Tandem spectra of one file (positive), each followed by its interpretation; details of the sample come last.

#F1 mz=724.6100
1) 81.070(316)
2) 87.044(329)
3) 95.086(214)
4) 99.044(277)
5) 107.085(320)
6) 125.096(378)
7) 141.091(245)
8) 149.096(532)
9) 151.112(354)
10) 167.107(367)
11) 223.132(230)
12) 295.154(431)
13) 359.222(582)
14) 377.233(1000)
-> Formula candidates: C43H82NO7+, score 0.66. If right, neutral C43H81NO7, [M+H]+. Under C43H82NO7+: peaks explained: 377.233 C22H33O5+, 359.222 C22H31O4+, 295.154 C16H23O5+, 223.132 C13H19O3+, 167.107 C10H15O2+, 151.112 C10H15O+, 141.091 C8H13O2+, 107.085 C8H11+, 99.044 C5H7O2+, 95.086 C7H11+, 87.044 C4H7O2+, 81.070 C6H9+. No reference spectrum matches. It comes off at 7.6 min.

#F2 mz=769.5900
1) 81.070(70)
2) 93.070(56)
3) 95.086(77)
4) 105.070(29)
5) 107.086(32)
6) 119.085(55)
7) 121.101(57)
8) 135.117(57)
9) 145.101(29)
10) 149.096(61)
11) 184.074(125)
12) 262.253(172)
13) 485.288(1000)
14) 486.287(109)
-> Low-mass fragments fit 135.117 C10H15+, 119.085 C9H11+, 95.086 C7H11+, 93.070 C7H9+, 81.070 C6H9+. Formula: undetermined. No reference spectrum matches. It comes off at 7.6 min.

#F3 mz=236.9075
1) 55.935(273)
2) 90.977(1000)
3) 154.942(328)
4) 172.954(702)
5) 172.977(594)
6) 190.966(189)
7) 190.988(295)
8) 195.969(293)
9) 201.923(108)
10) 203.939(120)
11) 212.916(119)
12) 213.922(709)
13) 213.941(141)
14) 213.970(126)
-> Likely inorganic or metal-containing ion. It comes off at 8.2 min.

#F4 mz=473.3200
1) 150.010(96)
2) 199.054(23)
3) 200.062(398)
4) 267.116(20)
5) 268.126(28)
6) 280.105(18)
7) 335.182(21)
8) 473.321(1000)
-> Formula candidates: C28H45N2O2S+, score 0.14. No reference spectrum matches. It comes off at 8.0 min.

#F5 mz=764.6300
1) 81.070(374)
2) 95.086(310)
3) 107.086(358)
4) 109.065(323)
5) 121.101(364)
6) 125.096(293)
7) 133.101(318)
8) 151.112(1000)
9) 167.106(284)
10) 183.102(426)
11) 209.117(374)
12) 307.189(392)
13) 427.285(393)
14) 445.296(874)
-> Low-mass fragments fit 107.086 C8H11+, 95.086 C7H11+, 81.070 C6H9+. Formula: undetermined. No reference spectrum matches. It comes off at 7.6 min.

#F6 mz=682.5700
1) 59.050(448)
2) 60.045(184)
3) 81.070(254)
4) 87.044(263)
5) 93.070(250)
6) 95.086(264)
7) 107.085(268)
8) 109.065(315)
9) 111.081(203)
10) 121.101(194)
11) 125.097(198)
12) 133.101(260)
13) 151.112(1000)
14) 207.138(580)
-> Low-mass fragments fit 151.112 C10H15O+, 111.081 C7H11O+, 107.085 C8H11+, 95.086 C7H11+, 93.070 C7H9+, 87.044 C4H7O2+, 81.070 C6H9+, 60.045 C2H6NO+, 59.050 C3H7O+. Formula: undetermined. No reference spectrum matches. It comes off at 7.6 min.

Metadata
Organism: Homo sapiens
Acquired on: Q Exactive
Extract: ethanol-water (9:1)
Material: oral cavity
Method: C18 positive ESI, Q Exactive
Clinical group: healthy
Study: Amerindians UrbanizationGradient
